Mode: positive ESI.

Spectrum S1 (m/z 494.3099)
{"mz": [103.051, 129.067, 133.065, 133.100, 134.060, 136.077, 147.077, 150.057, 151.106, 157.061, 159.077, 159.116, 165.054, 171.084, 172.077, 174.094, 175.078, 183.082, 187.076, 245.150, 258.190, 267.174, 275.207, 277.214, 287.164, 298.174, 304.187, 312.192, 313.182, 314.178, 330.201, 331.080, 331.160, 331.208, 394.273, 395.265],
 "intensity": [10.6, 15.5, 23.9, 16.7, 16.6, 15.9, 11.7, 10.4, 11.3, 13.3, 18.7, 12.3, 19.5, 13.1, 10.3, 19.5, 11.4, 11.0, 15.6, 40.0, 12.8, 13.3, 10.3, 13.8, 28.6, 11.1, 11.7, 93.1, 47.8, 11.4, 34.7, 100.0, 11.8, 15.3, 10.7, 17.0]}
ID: Best ion formula, uncertain: C27H44NO7+. This scan alone may not settle the call. Much of the strong signal is not assigned to this ion. It comes off at 4.8 min.

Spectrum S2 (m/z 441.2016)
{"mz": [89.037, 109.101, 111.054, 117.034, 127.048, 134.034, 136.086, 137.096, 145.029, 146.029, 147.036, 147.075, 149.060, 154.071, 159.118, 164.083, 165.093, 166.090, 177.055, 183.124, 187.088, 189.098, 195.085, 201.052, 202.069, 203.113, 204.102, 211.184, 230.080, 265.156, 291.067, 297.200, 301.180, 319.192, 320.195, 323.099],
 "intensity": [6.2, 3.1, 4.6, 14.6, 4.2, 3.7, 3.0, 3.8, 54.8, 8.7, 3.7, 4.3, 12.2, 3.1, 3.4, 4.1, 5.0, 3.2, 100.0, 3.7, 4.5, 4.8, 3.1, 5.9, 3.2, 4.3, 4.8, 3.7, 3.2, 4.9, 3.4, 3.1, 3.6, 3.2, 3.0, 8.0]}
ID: [M+H]+ of C24H28N2O6; best candidate, uncertain: Diferuloyl putrescine, COc1cc(C=CC(=O)NCCCCNC(=O)C=Cc2ccc(O)c(OC)c2)ccc1O. Class: Cinnamic acids and derivatives. Estimated probability 0.51. It comes off at 4.7 min.
Candidates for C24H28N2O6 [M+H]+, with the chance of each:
  51% Diferuloyl putrescine, COc1cc(C=CC(=O)NCCCCNC(=O)C=Cc2ccc(O)c(OC)c2)ccc1O
  6% COc1cc(C=CC(=O)N(CCCCN)C(=O)C=Cc2ccc(O)c(OC)c2)ccc1O
  4% COc1ccc(C=CC(=O)NCCCCNC(=O)C=Cc2ccc(OC)c(O)c2)cc1O
  39% none of these
Assigned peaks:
  265.156 C14H21N2O3+
  204.102 C12H14NO2+
  177.055 C10H9O3+
  149.060 C9H9O2+
  145.029 C9H5O2+
  117.034 C8H5O+

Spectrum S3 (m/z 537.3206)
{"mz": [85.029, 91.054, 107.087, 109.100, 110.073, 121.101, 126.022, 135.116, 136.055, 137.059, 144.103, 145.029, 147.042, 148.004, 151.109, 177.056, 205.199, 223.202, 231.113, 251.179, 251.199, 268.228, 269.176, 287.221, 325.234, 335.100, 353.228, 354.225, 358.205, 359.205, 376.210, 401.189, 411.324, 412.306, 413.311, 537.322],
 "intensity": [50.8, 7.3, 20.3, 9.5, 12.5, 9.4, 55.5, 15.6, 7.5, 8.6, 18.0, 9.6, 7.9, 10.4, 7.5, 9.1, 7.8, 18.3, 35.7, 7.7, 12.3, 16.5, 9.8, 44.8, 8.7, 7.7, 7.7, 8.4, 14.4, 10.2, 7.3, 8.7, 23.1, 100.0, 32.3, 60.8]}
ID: Ion C25H49N2O8S+, likely [M+H]+ of C25H48N2O8S; structure open. Class: Fatty Acyls. Estimated probability 0.89. It comes off at 4.8 min.
Candidates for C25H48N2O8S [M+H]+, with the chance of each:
  22% C[N+](C)(C)CC(CC(=O)[O-])OC(=O)CCCCCCCCCCCCCCC(=O)NCCS(=O)(=O)O (in silico)
  78% none of these
Assigned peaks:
  537.322 precursor
  412.306 C23H42NO5+
  358.205 C18H32NO4S+
  353.228 C15H33N2O7+
  325.234 C14H33N2O6+
  287.221 C16H31O4+
  269.176 C15H25O4+
  268.228 C16H30NO2+
  231.113 C13H15N2O2+
  145.029 C9H5O2+
  144.103 C7H14NO2+
  137.059 C8H9O2+
  135.116 C10H15+
  126.022 C2H8NO3S+
  121.101 C9H13+
  109.100 C8H13+
  91.054 C7H7+
  85.029 C4H5O2+

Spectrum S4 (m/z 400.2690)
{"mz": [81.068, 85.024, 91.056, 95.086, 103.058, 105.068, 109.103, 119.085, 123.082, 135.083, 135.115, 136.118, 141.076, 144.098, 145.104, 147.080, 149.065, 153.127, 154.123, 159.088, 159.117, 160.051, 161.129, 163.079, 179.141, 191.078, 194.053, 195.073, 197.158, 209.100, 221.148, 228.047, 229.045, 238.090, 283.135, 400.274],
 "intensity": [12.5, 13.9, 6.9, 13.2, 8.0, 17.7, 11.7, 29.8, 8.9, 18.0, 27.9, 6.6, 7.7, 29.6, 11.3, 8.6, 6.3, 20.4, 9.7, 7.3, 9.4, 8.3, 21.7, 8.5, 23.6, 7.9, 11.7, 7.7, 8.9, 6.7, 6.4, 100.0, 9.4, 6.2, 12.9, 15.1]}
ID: Best ion formula, uncertain: C21H38NO6+. Much of the strong signal is not assigned to this ion. It comes off at 4.8 min.

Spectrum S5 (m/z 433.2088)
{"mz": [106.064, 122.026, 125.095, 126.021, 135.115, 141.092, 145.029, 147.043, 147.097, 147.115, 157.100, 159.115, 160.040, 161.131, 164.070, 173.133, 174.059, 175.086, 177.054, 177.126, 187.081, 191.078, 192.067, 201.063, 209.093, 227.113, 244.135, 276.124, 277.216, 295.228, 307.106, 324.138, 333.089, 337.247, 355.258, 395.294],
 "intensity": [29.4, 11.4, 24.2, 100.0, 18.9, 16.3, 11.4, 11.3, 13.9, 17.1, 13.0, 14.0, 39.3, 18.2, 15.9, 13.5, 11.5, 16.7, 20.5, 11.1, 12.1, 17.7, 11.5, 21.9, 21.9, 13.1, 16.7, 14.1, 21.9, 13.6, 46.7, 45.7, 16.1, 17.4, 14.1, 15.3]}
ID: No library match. Formula: undetermined. Small ions: 173.133 C13H17+, 141.092 C8H13O2+. It comes off at 4.6 min.

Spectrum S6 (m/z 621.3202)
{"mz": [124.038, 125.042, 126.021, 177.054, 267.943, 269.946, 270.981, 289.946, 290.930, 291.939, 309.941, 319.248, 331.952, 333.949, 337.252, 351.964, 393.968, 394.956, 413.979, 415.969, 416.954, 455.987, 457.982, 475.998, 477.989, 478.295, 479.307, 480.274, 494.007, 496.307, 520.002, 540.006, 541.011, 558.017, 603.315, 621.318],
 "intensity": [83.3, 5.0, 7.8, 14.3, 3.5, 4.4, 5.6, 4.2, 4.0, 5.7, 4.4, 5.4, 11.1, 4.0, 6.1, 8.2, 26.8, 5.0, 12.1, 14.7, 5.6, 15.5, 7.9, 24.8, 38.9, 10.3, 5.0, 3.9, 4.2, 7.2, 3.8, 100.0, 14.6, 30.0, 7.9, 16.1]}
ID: Best ion formula, uncertain: C29H45N6O9+. This scan alone may not settle the call. Much of the strong signal is not assigned to this ion. It comes off at 4.9 min.

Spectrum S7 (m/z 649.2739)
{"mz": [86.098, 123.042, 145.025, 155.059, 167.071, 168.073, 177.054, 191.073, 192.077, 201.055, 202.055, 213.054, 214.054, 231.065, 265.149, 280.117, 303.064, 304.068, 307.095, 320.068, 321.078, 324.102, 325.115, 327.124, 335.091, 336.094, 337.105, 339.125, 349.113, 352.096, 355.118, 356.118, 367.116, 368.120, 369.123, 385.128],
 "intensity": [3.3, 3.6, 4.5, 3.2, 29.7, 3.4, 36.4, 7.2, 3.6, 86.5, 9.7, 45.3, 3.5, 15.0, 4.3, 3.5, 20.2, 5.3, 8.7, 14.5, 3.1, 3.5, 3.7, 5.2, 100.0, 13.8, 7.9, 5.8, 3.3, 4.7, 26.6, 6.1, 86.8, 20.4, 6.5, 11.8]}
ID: Ion C35H41N2O10+, likely [M+H]+ of C35H40N2O10; structure open. Estimated probability 0.84. It comes off at 4.7 min.
Candidates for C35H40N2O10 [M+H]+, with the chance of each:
  10% COc1cc(C=CC(=O)NCCCCNC(=O)C=Cc2cc(OC)c3c(c2)C(CO)C(c2cc(OC)c(O)c(OC)c2)O3)ccc1O (in silico)
  90% none of these
Assigned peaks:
  385.128 C21H21O7+
  367.116 C21H19O6+
  355.118 C20H19O6+
  352.096 C23H14NO3+
  337.105 C20H17O5+
  335.091 C20H15O5+
  327.124 C19H19O5+
  320.068 C19H12O5+•
  307.095 C19H15O4+
  303.064 C19H11O4+
  231.065 C13H11O4+
  213.054 C13H9O3+
  201.055 C12H9O3+
  177.054 C10H9O3+
  167.071 C9H11O3+

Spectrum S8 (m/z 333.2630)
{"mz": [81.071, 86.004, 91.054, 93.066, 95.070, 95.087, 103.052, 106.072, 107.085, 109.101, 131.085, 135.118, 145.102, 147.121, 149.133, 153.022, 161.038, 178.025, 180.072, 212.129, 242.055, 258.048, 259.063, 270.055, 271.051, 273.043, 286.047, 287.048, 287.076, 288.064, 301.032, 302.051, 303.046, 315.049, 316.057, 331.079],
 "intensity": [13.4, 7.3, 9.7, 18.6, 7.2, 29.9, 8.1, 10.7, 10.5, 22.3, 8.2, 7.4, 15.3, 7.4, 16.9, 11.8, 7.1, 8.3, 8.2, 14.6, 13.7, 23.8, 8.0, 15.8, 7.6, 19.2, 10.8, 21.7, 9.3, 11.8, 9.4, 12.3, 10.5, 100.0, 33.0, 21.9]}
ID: The ion is C18H37O5+. This scan alone may not settle the call. Much of the strong signal is not assigned to this ion. It comes off at 4.8 min.

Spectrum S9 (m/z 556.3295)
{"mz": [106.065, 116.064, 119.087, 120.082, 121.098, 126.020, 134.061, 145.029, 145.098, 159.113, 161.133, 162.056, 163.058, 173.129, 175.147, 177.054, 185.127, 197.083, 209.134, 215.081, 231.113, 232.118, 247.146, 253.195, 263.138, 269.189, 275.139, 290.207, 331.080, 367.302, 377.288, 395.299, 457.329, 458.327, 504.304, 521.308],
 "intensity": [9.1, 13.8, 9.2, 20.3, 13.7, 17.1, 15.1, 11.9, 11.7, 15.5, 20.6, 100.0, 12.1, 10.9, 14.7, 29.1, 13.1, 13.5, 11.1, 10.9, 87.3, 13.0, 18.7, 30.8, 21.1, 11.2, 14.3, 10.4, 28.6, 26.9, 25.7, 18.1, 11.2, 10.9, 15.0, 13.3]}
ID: Ion C29H50NO7S+, likely [M+H]+ of C29H49NO7S; structure open. Class: Steroids and steroid derivatives. This scan alone may not settle the call. Estimated probability 0.80. It comes off at 4.8 min.
Assigned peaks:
  458.327 C28H44NO4+
  457.329 C29H45O4+
  367.302 C23H43OS+
  290.207 C19H30S+•
  269.189 C19H25O+
  253.195 C19H25+
  197.083 C13H11NO+•
  177.054 C10H9O3+
  175.147 C13H19+
  162.056 C9H8NO2+
  161.133 C12H17+
  145.029 C9H5O2+
  106.065 C7H8N+

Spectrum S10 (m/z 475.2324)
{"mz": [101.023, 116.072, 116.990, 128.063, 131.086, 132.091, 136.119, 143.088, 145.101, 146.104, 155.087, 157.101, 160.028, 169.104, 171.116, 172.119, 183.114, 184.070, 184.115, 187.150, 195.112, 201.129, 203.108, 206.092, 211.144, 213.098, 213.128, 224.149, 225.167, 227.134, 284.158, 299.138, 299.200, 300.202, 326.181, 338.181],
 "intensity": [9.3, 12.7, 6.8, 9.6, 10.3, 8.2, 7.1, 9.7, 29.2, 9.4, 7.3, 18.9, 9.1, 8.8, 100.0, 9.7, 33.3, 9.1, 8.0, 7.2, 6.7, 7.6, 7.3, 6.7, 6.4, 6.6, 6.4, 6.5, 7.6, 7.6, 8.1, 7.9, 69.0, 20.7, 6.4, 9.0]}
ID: The ion is C26H35O8+. This scan alone may not settle the call. It comes off at 4.9 min.

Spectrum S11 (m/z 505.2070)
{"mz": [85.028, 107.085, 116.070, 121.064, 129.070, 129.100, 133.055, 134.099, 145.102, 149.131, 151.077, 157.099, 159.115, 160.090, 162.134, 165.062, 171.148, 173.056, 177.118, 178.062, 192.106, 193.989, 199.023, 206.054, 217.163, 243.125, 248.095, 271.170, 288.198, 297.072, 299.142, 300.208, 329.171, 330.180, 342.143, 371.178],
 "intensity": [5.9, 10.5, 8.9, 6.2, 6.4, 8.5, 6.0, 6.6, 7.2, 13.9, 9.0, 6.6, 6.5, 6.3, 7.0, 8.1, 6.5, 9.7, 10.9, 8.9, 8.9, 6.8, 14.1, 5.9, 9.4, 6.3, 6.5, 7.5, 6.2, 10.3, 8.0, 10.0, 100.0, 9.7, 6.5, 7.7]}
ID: Best ion formula, uncertain: C24H34NaO10+. This scan alone may not settle the call. Estimated probability 0.83. It comes off at 4.8 min.
Assigned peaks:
  329.171 C18H26NaO4+
  300.208 C20H28O2+•
  299.142 C22H19O+
  297.072 C15H14NaO5+
  271.170 C18H23O2+
  199.023 C8H7O6+
  145.102 C11H13+
  129.070 C10H9+
  107.085 C8H11+
  85.028 C4H5O2+

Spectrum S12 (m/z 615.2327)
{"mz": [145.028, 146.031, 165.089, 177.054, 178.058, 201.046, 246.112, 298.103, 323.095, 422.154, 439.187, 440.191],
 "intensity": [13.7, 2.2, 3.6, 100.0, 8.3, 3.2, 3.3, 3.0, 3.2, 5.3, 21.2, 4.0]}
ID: Best ion formula, uncertain: C34H35N2O9+. Estimated probability 0.66. It comes off at 4.8 min.
Assigned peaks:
  439.187 C24H27N2O6+
  422.154 C31H20NO+
  177.054 C10H9O3+
  145.028 C9H5O2+

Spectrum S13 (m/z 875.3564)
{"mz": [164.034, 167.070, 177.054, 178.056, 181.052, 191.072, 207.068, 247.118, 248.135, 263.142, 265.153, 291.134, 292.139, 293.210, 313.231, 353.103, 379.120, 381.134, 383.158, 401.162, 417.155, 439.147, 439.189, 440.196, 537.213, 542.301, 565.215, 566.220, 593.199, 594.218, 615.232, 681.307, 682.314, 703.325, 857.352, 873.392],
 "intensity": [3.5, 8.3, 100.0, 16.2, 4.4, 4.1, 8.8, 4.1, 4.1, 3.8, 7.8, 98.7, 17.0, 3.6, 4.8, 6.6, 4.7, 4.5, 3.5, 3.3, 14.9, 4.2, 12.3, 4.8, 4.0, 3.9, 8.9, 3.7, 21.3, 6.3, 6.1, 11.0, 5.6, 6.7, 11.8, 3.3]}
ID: Best ion formula, uncertain: C46H55N2O15+. Estimated probability 0.53. It comes off at 4.9 min.
Assigned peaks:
  857.352 C46H53N2O14+
  682.314 C44H44NO6+
  681.307 C41H45O9+
  615.232 C34H35N2O9+
  594.218 C28H36NO13+
  417.155 C22H25O8+
  379.120 C10H23N2O13+
  291.134 C15H19N2O4+
  265.153 C14H21N2O3+
  247.118 C11H19O6+
  177.054 C10H9O3+
  167.070 C9H11O3+

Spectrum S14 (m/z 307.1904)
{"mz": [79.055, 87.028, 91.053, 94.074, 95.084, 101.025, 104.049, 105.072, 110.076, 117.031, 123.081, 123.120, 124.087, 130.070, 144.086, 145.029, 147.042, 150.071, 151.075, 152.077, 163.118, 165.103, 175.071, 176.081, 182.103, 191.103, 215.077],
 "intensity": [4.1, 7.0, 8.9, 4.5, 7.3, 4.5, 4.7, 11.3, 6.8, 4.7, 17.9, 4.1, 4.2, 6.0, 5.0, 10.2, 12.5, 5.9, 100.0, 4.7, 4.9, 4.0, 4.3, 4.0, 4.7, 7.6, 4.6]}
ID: Ion C18H27O4+, likely [M+H]+ of C18H26O4; structure open. Estimated probability 0.80. It comes off at 4.8 min.
Candidates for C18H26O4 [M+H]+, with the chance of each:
  39% 5'-Carboxy-gamma-chromanol, Cc1c(O)cc2c(c1C)OC(C)(CCCC(C)C(=O)O)CC2
  61% none of these
Assigned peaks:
  151.075 C9H11O2+
  145.029 C9H5O2+
  123.081 C8H11O+
  91.053 C7H7+
  79.055 C6H7+

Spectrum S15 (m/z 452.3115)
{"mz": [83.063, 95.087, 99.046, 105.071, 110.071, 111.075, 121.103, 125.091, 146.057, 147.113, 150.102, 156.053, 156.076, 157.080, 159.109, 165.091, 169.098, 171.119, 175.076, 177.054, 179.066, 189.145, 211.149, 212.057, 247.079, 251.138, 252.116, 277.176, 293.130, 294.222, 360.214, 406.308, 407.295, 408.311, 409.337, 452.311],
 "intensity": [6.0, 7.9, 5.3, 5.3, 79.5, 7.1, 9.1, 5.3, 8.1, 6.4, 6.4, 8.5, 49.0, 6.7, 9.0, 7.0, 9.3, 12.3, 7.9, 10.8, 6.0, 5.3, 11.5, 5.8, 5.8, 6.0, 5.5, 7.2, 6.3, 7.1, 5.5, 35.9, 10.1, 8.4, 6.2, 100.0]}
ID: Ion C24H42N3O5+, likely [M+H]+ of C24H41N3O5; structure open. Estimated probability 0.75. It comes off at 4.9 min.
Candidates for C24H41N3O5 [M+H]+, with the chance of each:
  11% O=C(O)CCCCCCCCCCCCCCCCC(=O)NC(Cc1cnc[nH]1)C(=O)O (in silico)
  89% none of these
Assigned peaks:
  452.311 precursor
  406.308 C23H40N3O3+
  294.222 C21H28N+
  277.176 C12H25N2O5+
  251.138 C13H19N2O3+
  179.066 C5H11N2O5+
  177.054 C10H9O3+
  175.076 C11H11O2+
  169.098 C8H13N2O2+
  165.091 C10H13O2+
  156.053 C6H8N2O3+•
  150.102 C8H12N3+
  147.113 C6H15N2O2+
  110.071 C5H8N3+
  105.071 C8H9+

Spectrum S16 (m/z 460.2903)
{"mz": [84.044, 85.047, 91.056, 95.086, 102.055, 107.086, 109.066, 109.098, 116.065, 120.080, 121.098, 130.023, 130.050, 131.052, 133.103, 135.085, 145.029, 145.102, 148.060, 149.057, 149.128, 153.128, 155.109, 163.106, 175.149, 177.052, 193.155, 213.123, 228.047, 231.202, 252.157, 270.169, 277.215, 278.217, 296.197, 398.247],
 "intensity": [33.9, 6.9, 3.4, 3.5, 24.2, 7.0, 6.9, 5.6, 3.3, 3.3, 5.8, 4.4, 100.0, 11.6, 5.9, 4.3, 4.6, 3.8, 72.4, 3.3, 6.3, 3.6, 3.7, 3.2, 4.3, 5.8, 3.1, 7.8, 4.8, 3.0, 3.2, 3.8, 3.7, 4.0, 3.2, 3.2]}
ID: Ion C23H42NO8+, likely [M+H]+ of C23H41NO8; structure open. Class: Carboxylic acids and derivatives. Estimated probability 0.80. It comes off at 4.7 min.
Assigned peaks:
  175.149 C13H19+
  148.060 C5H10NO4+
  145.029 C9H5O2+
  130.050 C5H8NO3+
  109.066 C7H9O+
  107.086 C8H11+
  102.055 C4H8NO2+
  84.044 C4H6NO+

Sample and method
Organism or sample type: Mus musculus
Instrument: maXis
Preparation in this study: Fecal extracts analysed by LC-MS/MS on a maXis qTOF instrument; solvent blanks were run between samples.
Sample metadata: method: maXis qTOF, LC-MS/MS; time: week 2, t=0; treatment: antibiotics (ampicillin, vancomycin, neomycin, metronidazole) and bile acid gavage; material: feces
Study: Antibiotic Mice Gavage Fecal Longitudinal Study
Keywords: Bile Acids, Gavage Mice, Fecal Longitudinal
